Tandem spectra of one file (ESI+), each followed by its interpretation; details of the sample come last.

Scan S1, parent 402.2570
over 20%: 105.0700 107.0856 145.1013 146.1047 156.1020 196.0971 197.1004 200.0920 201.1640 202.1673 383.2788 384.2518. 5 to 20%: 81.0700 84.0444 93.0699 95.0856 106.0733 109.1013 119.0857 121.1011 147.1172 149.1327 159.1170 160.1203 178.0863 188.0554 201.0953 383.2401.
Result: Small ions: 159.1170 C12H15+, 156.1020 C8H14NO2+, 149.1327 C11H17+, 147.1172 C11H15+, 145.1013 C11H13+, 121.1011 C9H13+, 119.0857 C9H11+, 109.1013 C8H13+, 107.0856 C8H11+, 105.0700 C8H9+, 95.0856 C7H11+, 93.0699 C7H9+, 84.0444 C4H6NO+, 81.0700 C6H9+. Often a marker: 84.0444 (glutamate or glutamine fragment); isomers are possible. Formula: undetermined. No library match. Observed at 517 s.

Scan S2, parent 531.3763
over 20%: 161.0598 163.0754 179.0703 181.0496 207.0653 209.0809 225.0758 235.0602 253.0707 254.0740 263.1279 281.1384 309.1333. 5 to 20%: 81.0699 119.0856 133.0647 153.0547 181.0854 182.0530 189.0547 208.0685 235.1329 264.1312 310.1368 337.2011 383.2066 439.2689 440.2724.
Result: Small ions: 153.0547 C8H9O3+, 119.0856 C9H11+, 81.0699 C6H9+. Formula: undetermined. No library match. Observed at 522 s.

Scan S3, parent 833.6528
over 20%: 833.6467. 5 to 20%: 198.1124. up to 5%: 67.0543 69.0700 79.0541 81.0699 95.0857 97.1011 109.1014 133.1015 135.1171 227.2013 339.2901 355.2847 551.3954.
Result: Small ions: 109.1014 C8H13+, 97.1011 C7H13+, 95.0857 C7H11+, 81.0699 C6H9+, 67.0543 C5H7+. Formula: undetermined. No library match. Observed at 626 s.

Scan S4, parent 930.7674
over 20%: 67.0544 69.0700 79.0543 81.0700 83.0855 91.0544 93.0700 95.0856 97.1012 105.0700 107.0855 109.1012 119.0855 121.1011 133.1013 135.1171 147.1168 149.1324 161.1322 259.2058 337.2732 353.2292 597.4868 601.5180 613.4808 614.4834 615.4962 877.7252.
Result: Tentative composition C57H102NO8+. Observed at 714 s.

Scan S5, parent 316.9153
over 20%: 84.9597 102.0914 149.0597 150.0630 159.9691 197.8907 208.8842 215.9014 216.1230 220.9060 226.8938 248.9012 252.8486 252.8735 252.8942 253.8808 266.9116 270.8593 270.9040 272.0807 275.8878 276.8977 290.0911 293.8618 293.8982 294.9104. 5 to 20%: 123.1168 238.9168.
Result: Likely inorganic or metal-containing ion. Observed at 750 s.

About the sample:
Organism: Alternaria
Mass spectrometer: Q Exactive
Sample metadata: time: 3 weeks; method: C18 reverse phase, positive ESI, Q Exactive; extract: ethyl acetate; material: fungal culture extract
Dataset: Chemical and Genetic Fungal Diversity
Keywords: LCMS, ALTERNARIA
